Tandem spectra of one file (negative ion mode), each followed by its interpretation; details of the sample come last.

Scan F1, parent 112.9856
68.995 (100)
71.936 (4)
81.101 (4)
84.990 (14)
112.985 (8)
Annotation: Likely formula C2HF3O2 ([M-H]-, ion C2F3O2-). A better scan would help confirm this. Confidence 0.92. Observed at 632 s. Energy setting: 35.
Candidates for C2HF3O2 [M-H]-, with the chance of each: Trifluoroacetic acid, O=C(O)C(F)(F)F, p=0.42 | 2,2-difluoro-2-hydroxyacetyl fluoride, O=C(F)C(O)(F)F, p=0.15 | difluoromethyl carbonofluoridate, O=C(F)OC(F)F, p=0.04 | none of these, p=0.39
Peak assignments: m/z 68.995 CF3- (loss of CO2) | m/z 84.990 CF3O- (loss of CO) | m/z 112.985 C2F3O2- (precursor)

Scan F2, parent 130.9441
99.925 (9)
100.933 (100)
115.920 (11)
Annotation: Likely inorganic or metal-containing ion. Confidence 0.80. Observed at 633 s. Energy setting: 35.

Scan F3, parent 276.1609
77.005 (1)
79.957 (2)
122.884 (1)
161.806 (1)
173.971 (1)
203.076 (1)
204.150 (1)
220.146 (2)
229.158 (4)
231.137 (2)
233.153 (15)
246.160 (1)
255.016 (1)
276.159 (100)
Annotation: Likely 2,6-ditert-butyl-4-[(E)-2-nitroethenyl]phenol, CC(C)(C)c1cc(C=C[N+](=O)[O-])cc(C(C)(C)C)c1O (C16H23NO3, [M-H]-). Class: Benzene and substituted derivatives. Confidence 0.72. Observed at 634 s. Energy setting: 35.
Candidates for C16H23NO3 [M-H]-, with the chance of each: 2,6-ditert-butyl-4-[(E)-2-nitroethenyl]phenol, CC(C)(C)c1cc(C=C[N+](=O)[O-])cc(C(C)(C)C)c1O, p=0.72 | none of these, p=0.28
Peak assignments: m/z 220.146 C14H20O2-• | m/z 231.137 C15H19O2- (loss of CH3NO) | m/z 233.153 C15H21O2- (loss of HNCO) | m/z 276.159 C16H22NO3- (precursor)

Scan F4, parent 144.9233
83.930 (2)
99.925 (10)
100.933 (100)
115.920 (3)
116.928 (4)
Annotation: Likely inorganic or metal-containing ion. Confidence 0.80. Observed at 629 s. Energy setting: 35.

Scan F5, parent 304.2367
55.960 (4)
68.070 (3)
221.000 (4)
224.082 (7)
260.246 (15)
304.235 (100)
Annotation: Composition C20H31O2-; not identified further. What was isolated is the M+1 isotope of that ion. Observed at 634 s. Energy setting: 35.

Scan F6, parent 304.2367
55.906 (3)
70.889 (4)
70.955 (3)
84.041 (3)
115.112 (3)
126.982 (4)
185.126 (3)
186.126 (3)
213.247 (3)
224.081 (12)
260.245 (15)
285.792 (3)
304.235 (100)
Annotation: Composition C20H31O2-; not identified further. What was isolated is the M+1 isotope of that ion. Observed at 629 s. Energy setting: 35.

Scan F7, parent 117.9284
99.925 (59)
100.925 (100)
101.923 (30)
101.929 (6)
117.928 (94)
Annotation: Likely inorganic or metal-containing ion. A better scan would help confirm this. Confidence 0.78. Observed at 630 s. Energy setting: 35.

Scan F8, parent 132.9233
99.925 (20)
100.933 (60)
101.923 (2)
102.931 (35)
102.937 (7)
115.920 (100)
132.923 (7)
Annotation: Likely inorganic or metal-containing ion. Confidence 0.80. Observed at 629 s. Energy setting: 35.

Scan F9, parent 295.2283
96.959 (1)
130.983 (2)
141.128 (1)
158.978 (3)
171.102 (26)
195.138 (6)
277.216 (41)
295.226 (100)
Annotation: A weak lead: FA 18:2;O, C18H32O3, [M-H]-. Confidence 0.57. Observed at 630 s. Energy setting: 35.
Peak assignments: m/z 171.102 C9H15O3- (loss of C9H16) | m/z 195.138 C12H19O2- (loss of C6H12O) | m/z 277.216 C18H29O2- (loss of H2O) | m/z 295.226 C18H31O3- (precursor)

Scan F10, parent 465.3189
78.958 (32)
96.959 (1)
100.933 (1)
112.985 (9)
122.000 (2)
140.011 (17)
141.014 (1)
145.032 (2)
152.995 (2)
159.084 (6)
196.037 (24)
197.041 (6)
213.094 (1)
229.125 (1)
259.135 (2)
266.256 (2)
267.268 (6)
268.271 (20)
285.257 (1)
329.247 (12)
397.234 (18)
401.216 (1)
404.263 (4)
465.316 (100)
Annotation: Composition C23H47NO6P-; not identified further. Class: Glycerophospholipids. What was isolated is the M+1 isotope of that ion. Confidence 0.97. Observed at 631 s. Energy setting: 35.

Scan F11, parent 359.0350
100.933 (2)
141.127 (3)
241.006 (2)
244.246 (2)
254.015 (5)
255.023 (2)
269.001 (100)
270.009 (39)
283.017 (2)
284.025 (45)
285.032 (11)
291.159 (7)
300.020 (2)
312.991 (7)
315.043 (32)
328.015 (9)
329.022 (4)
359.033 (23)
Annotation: Tentative formulas, best first: C16H11N2O6S-, score 0.61. Top candidate: [M-H]- of C16H12N2O6S. Assuming C16H11N2O6S-: fragments: 315.043 C15H11N2O4S-, 285.032 C14H9N2O3S-. Neutral losses: CO2 to 315.043, C2H2O3 to 285.032. Observed at 634 s. Energy setting: 35.

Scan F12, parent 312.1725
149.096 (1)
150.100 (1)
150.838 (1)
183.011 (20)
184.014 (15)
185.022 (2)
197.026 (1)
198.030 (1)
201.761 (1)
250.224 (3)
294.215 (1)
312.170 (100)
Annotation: Composition C17H27O3S-; not identified further. What was isolated is the M+1 isotope of that ion. Observed at 634 s. Energy setting: 35.

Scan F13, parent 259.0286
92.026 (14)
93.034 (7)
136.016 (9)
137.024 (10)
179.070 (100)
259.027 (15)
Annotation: Likely propyl 4-hydroxybenzoate sulfate, CCCOC(=O)c1ccc(OS(=O)(=O)O)cc1 (C10H12O6S, [M-H]-). Class: Benzene and substituted derivatives. Confidence 0.76. Observed at 632 s. Energy setting: 35.
Candidates for C10H12O6S [M-H]-, with the chance of each: propyl 4-hydroxybenzoate sulfate, CCCOC(=O)c1ccc(OS(=O)(=O)O)cc1, p=0.76 | none of these, p=0.24
Peak assignments: m/z 92.026 C6H4O-• | m/z 93.034 C6H5O- (loss of C4H6O5S) | m/z 137.024 C7H5O3- (loss of C3H6O3S) | m/z 179.070 C10H11O3- (piece *Oc1ccc(C(=O)OCCC)cc1) | m/z 259.027 C10H11O6S- (precursor)

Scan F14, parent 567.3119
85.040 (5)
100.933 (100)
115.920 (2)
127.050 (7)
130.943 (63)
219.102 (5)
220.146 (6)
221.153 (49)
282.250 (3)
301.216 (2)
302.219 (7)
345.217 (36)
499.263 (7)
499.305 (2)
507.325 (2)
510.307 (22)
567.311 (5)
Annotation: Unknown. The spectrum may be mixed. Observed at 631 s. Energy setting: 35.

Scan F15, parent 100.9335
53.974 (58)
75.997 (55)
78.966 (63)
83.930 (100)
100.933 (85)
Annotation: Likely inorganic or metal-containing ion. Confidence 0.65. Observed at 632 s. Energy setting: 35.

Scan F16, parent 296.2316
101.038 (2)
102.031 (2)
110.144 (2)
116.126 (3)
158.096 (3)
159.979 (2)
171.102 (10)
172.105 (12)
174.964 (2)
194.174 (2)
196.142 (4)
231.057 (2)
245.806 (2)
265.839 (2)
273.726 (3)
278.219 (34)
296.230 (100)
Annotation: Composition C18H31O3-; not identified further. What was isolated is the M+1 isotope of that ion. Observed at 630 s. Energy setting: 35.

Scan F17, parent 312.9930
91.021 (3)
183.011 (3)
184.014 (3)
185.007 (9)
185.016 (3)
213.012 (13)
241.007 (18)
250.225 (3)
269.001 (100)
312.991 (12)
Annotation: Likely formula C14H6N2O5S ([M-H]-, ion C14H5N2O5S-). Confidence 0.71. Observed at 633 s. Energy setting: 35.

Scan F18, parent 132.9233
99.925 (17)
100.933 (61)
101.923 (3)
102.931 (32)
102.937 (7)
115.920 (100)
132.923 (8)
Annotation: Likely inorganic or metal-containing ion. Confidence 0.80. Observed at 634 s. Energy setting: 35.

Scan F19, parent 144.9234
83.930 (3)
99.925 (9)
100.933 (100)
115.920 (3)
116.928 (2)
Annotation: Likely inorganic or metal-containing ion. Confidence 0.80. Observed at 634 s. Energy setting: 35.

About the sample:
Organism: Homo sapiens
MS platform: Thermo Fusion Tribrid Orbitrap
Treatment: none (non-IBD control)
Material: colon biopsy
Clinical group: non-IBD control
Sample metadata: sample source: Biopsy; factor: Control; chromatography: Reversed phase; ACQUITY UPLC CSH C18 (100 x 1 mm, 1.7 um)
Study: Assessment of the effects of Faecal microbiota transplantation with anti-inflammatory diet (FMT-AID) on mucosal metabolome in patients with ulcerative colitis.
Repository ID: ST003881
